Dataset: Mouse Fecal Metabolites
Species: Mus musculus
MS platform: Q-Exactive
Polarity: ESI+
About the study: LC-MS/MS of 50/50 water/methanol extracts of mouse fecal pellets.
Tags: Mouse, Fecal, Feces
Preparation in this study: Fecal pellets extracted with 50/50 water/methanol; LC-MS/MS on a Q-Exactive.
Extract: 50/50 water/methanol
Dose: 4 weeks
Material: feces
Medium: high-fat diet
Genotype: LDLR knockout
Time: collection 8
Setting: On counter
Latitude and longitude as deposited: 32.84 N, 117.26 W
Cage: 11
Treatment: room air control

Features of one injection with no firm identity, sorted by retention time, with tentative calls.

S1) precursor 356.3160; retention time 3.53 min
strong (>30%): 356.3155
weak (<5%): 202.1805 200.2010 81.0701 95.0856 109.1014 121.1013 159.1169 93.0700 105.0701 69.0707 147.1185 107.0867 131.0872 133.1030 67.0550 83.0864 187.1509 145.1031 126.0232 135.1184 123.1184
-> Best ion formula, uncertain: C21H42NO3+. Estimated probability 0.61.
Peaks: m/z 356.3155 C21H42NO3+ precursor; m/z 202.1805 C11H24NO2+; m/z 200.2010 C12H26NO+; m/z 159.1169 C12H15+; m/z 121.1013 C9H13+; m/z 109.1014 C8H13+; m/z 105.0701 C8H9+; m/z 95.0856 C7H11+; m/z 93.0700 C7H9+; m/z 83.0864 C6H11+; m/z 81.0701 C6H9+; m/z 69.0707 C5H9+; m/z 67.0550 C5H7+

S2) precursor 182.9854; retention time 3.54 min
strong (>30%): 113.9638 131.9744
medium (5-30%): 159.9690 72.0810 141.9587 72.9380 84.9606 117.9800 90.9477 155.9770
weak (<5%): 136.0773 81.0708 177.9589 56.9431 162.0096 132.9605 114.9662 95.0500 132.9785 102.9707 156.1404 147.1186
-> Reads as inorganic or metal-containing ion. Estimated probability 0.80.

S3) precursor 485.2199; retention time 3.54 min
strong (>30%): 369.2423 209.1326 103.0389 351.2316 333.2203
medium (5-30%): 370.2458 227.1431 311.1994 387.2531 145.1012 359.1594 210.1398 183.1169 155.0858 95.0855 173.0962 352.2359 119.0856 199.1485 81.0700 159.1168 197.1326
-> Likely formula C24H36O8S ([M+H]+, ion C24H37O8S+). Likely class: Steroids and steroid derivatives. Estimated probability 0.87.
Peaks: m/z 387.2531 C24H35O4+ (H2O4S lost); m/z 311.1994 C21H27O2+; m/z 227.1431 C16H19O+; m/z 210.1398 C16H18+•; m/z 209.1326 C16H17+; m/z 199.1485 C15H19+; m/z 197.1326 C15H17+; m/z 183.1169 C14H15+; m/z 173.0962 C12H13O+; m/z 159.1168 C12H15+; m/z 155.0858 C12H11+; m/z 145.1012 C11H13+; m/z 119.0856 C9H11+; m/z 103.0389 C4H7O3+; m/z 95.0855 C7H11+; m/z 81.0700 C6H9+

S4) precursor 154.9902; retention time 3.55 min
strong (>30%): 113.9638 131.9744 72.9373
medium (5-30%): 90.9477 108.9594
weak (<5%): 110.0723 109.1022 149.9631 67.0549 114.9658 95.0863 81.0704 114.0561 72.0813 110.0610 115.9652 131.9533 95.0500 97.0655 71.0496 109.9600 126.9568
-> Reads as inorganic or metal-containing ion. Estimated probability 0.80.

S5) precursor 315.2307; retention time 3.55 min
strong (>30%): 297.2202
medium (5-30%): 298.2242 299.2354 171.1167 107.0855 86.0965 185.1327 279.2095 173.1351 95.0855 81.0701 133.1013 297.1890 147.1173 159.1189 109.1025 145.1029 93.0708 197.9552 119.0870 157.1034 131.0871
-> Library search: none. No formula scored well. Losses from the precursor: H2O to 297.2202, 2 H2O to 279.2095. Fragments with one fitting formula: 171.1167 C13H15+, 147.1173 C11H15+, 133.1013 C10H13+, 107.0855 C8H11+, 95.0855 C7H11+, 93.0708 C7H9+, 86.0965 C5H12N+, 81.0701 C6H9+.

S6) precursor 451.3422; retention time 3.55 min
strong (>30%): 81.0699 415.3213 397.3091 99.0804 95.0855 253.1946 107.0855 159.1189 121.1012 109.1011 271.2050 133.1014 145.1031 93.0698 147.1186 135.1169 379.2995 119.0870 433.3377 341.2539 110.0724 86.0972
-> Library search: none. No formula scored well. Losses from the precursor: 2 H2O to 415.3213, 3 H2O to 397.3091. Fragments with one fitting formula: 135.1169 C10H15+, 133.1014 C10H13+, 121.1012 C9H13+, 109.1011 C8H13+, 107.0855 C8H11+, 95.0855 C7H11+, 93.0698 C7H9+, 86.0972 C5H12N+, 81.0699 C6H9+. Possible markers: 86.0972 (leucine or isoleucine immonium).

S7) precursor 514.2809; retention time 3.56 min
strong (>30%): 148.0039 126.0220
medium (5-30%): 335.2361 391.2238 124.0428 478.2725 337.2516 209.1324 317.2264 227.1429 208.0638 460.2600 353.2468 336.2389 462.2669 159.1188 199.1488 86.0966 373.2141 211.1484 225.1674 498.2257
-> Best ion formula, uncertain: C26H44NO7S+. This scan alone may not settle the call. Estimated probability 0.79.
Peaks: m/z 353.2468 C24H33O2+; m/z 337.2516 C24H33O+; m/z 335.2361 C24H31O+; m/z 317.2264 C24H29+; m/z 227.1429 C16H19O+; m/z 225.1674 C14H25S+; m/z 211.1484 C16H19+; m/z 209.1324 C16H17+; m/z 208.0638 C7H14NO4S+; m/z 199.1488 C15H19+; m/z 126.0220 C2H8NO3S+; m/z 124.0428 C3H10NO2S+; m/z 86.0966 C5H12N+

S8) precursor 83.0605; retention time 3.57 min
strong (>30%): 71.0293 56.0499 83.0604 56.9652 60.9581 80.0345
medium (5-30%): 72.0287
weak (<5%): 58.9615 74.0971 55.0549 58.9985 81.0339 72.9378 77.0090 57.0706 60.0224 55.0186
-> Ion formula C4H7N2+; adduct and structure open. This scan alone may not settle the call. Much of the strong signal is not assigned to this ion.

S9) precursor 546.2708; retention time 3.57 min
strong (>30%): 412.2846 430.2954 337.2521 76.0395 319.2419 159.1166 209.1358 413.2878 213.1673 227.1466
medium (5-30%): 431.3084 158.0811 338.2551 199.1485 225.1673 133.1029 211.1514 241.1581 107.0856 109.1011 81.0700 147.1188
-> Likely formula C26H43NO9S ([M+H]+, ion C26H44NO9S+). Likely class: Steroids and steroid derivatives. Estimated probability 0.98.
Possible structures for C26H43NO9S [M+H]+ (probability): CC(CCC(=O)NCC(=O)O)C1CCC2C3C(O)CC4CC(OS(=O)(=O)O)CCC4(C)C3CC(O)C12C (0.08); CC(CCC(=O)NCC(=O)O)C1CCC2C3C(OS(=O)(=O)O)CC4CC(O)CCC4(C)C3CC(O)C12C (0.04); other (0.88)
Peaks: m/z 412.2846 C23H40O6+•; m/z 337.2521 C24H33O+; m/z 319.2419 C24H31+; m/z 241.1581 C17H21O+; m/z 227.1466 C13H23OS+; m/z 225.1673 C14H25S+; m/z 213.1673 C13H25S+; m/z 211.1514 C13H23S+; m/z 209.1358 C13H21S+; m/z 199.1485 C15H19+; m/z 159.1166 C12H15+; m/z 158.0811 C7H12NO3+; m/z 109.1011 C8H13+; m/z 107.0856 C8H11+; m/z 81.0700 C6H9+; m/z 76.0395 C2H6NO2+

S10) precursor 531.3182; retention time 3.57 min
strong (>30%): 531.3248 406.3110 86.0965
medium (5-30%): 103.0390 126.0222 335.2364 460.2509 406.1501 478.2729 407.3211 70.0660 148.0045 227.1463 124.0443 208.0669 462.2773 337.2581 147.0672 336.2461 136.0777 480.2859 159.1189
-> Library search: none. No formula scored well. Fragments with one fitting formula: 103.0390 C4H7O3+, 86.0965 C5H12N+, 70.0660 C4H8N+. Possible markers: 86.0965 (leucine or isoleucine immonium), 70.0660 (proline immonium).

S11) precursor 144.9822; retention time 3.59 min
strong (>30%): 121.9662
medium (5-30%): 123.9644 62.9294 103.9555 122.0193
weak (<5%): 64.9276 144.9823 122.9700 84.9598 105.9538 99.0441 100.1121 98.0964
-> Reads as inorganic or metal-containing ion. Estimated probability 0.80.

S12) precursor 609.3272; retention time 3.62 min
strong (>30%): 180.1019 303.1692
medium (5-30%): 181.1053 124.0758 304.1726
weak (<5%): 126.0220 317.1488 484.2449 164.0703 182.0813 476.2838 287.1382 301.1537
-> Best ion formula, uncertain: C33H45N4O7+. Estimated probability 0.87.
Peaks: m/z 303.1692 C17H23N2O3+; m/z 180.1019 C10H14NO2+; m/z 124.0758 C7H10NO+

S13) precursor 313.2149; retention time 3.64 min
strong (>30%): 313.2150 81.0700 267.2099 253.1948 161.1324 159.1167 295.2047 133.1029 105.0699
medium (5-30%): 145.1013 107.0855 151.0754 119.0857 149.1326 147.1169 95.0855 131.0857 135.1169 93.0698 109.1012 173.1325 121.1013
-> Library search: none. No formula scored well. Losses from the precursor: H2O to 295.2047, CH2O2 to 267.2099, C2H4O2 to 253.1948. Fragments with one fitting formula: 173.1325 C13H17+, 161.1324 C12H17+, 159.1167 C12H15+, 149.1326 C11H17+, 147.1169 C11H15+, 145.1013 C11H13+, 135.1169 C10H15+, 131.0857 C10H11+, 121.1013 C9H13+, 119.0857 C9H11+, 109.1012 C8H13+, 107.0855 C8H11+, 105.0699 C8H9+, 95.0855 C7H11+, 93.0698 C7H9+, 81.0700 C6H9+.

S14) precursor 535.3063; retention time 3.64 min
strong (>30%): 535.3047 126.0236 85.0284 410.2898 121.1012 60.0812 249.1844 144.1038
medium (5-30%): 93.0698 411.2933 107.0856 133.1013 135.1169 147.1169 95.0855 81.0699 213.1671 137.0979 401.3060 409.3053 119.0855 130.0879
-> Likely formula C25H46N2O8S ([M+H]+, ion C25H47N2O8S+). Estimated probability 0.82.
Possible structures for C25H46N2O8S [M+H]+ (probability): C[N+](C)(C)CC(CC(=O)[O-])OC(=O)CCCCCCCC=CCCCCCC(=O)NCCS(=O)(=O)O (in silico) (0.18); other (0.82)
Peaks: m/z 535.3047 C25H47N2O8S+ precursor; m/z 410.2898 C23H40NO5+; m/z 409.3053 C23H41N2O4+; m/z 401.3060 C23H45O3S+; m/z 249.1844 C16H25O2+; m/z 213.1671 C13H25S+; m/z 147.1169 C11H15+; m/z 135.1169 C10H15+; m/z 133.1013 C10H13+; m/z 121.1012 C9H13+; m/z 119.0855 C9H11+; m/z 107.0856 C8H11+; m/z 95.0855 C7H11+; m/z 93.0698 C7H9+; m/z 85.0284 C4H5O2+; m/z 81.0699 C6H9+; m/z 60.0812 C3H10N+

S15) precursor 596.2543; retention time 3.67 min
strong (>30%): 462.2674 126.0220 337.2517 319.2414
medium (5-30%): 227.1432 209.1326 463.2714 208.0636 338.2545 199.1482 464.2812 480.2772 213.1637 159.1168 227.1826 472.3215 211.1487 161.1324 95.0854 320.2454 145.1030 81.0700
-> Tentatively 3-Sulfocholyltaurine, CC(CCC(=O)NCCS(=O)(=O)O)C1CCC2C3C(O)CC4CC(OS(=O)(=O)O)CCC4(C)C3CC(O)C12C or a related isomer (C26H45NO10S2, [M+H]+). Likely class: Steroids and steroid derivatives. Estimated probability 0.52.
Possible structures for C26H45NO10S2 [M+H]+ (probability): 3-Sulfocholyltaurine, CC(CCC(=O)NCCS(=O)(=O)O)C1CCC2C3C(O)CC4CC(OS(=O)(=O)O)CCC4(C)C3CC(O)C12C (0.40); CC(CCC(=O)NCCS(=O)(=O)O)C1CCC2C3C(OS(=O)(=O)O)CC4CC(O)CCC4(C)C3CC(O)C12C (0.13); CC(CCC(=O)NCCS(=O)(=O)O)C1CCC2C3C(OS(=O)(=O)O)C(O)C4CC(O)CCC4(C)C3CCC12C (0.06); other (0.41)
Peaks: m/z 462.2674 C22H40NO9+; m/z 337.2517 C24H33O+; m/z 319.2414 C24H31+; m/z 227.1826 C14H27S+; m/z 227.1432 C16H19O+; m/z 213.1637 C16H21+; m/z 211.1487 C16H19+; m/z 209.1326 C16H17+; m/z 208.0636 C7H14NO4S+; m/z 199.1482 C15H19+; m/z 161.1324 C12H17+; m/z 159.1168 C12H15+; m/z 126.0220 C2H8NO3S+; m/z 95.0854 C7H11+; m/z 81.0700 C6H9+
